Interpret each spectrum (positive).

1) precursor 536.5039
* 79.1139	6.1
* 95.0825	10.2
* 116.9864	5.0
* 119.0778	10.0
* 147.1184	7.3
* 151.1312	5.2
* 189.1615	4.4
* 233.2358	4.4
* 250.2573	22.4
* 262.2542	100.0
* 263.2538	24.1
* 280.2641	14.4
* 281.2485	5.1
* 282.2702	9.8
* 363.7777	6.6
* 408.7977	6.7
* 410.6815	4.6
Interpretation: Best ion formula, uncertain: C34H66NO3+. This ion alone may not settle the call. RT = 659 s

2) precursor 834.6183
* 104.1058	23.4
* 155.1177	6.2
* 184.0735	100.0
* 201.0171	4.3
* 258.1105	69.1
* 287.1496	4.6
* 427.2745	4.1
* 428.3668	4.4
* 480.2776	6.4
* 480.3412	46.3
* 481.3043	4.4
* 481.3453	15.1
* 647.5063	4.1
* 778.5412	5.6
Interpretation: By mass alone: 155.1177 C8H15N2O+, 104.1058 C5H14NO+. Commonly read as 104.1058 (choline), though other structures fit. Formula: undetermined. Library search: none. RT = 532 s

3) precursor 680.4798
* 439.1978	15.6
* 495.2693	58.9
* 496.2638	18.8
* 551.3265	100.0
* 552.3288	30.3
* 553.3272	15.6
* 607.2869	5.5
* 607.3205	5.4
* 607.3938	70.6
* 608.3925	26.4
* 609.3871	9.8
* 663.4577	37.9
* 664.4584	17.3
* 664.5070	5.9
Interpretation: Best ion formula, uncertain: C42H67NO4P+. A better scan would help confirm this. RT = 706 s

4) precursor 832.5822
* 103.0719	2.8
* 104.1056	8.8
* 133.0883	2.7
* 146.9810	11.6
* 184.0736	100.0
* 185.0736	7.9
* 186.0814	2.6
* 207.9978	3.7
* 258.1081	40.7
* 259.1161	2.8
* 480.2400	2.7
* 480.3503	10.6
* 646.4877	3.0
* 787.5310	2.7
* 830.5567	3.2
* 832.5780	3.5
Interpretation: Probably PC 40:7, C48H82NO8P, as [M+H]+. A better scan would help confirm this. RT = 550 s.
Fragment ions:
104.1056: C5H14NO+
184.0736: C5H15NO4P+
258.1081: C8H21NO6P+
832.5780: C48H83NO8P+ precursor

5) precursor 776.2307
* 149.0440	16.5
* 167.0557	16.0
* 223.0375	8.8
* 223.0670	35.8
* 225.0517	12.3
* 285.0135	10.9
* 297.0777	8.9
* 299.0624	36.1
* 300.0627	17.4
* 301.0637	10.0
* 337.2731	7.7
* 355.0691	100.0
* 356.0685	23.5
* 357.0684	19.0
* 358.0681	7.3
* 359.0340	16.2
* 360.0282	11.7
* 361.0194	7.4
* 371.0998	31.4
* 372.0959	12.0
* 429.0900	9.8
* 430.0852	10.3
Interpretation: Reads as siloxane background ion. RT = 615 s

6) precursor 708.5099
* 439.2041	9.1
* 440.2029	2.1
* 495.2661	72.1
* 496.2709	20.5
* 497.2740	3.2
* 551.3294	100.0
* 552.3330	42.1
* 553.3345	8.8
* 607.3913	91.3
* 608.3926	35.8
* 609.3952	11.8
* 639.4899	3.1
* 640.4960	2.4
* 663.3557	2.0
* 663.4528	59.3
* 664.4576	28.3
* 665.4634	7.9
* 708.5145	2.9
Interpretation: Mass differences fit C2H7N to 663.4528. Ranked ion formulas (unconfirmed): C44H71NO4P+ (score 0.08, explains 79%). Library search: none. RT = 706 s

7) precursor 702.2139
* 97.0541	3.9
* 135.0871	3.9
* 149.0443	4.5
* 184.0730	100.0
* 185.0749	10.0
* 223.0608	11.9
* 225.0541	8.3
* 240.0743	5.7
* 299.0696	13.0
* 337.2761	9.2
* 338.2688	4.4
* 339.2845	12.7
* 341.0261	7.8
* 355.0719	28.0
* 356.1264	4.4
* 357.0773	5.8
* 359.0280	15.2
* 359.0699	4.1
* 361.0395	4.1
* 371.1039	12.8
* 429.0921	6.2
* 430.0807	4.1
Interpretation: Reads as siloxane background ion. A better scan would help confirm this. RT = 586 s

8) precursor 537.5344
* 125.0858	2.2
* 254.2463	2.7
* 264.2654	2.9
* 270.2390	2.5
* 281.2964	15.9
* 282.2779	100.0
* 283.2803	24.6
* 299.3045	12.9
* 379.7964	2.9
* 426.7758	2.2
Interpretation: Likely formula C34H68N2O2 ([M+H]+, ion C34H69N2O2+). A better scan would help confirm this. RT = 610 s.
Fragment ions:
282.2779: C18H36NO+
299.3045: C18H39N2O+
Candidates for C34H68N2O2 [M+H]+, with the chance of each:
N-[2-(hexadecanoylamino)ethyl]hexadecanamide, CCCCCCCCCCCCCCCC(=O)NCCNC(=O)CCCCCCCCCCCCCCC: 45%
not listed: 55%

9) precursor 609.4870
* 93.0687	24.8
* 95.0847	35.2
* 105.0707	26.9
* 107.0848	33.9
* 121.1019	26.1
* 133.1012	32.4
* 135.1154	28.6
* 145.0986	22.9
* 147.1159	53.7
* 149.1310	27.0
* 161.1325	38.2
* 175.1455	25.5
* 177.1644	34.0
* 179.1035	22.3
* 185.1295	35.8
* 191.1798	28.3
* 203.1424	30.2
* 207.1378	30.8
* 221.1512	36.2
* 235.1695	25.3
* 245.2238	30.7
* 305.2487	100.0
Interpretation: Ion formula C40H65O4+; adduct and structure open. A better scan would help confirm this. RT = 496 s.
Fragment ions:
93.0687: C7H9+
95.0847: C7H11+
107.0848: C8H11+
133.1012: C10H13+
135.1154: C10H15+
147.1159: C11H15+
149.1310: C11H17+
161.1325: C12H17+
203.1424: C14H19O+
207.1378: C13H19O2+
235.1695: C15H23O2+

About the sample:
Sample origin: Mus musculus
MS platform: maXis
Method: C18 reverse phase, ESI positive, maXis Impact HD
Material: stomach
Extract: methanol-water (7:3)
Health: healthy
Background: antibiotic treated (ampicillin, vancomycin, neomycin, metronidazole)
Treatment: gavage of Tyrosocholic acid
Study: Antibiotic Mice All Tissue
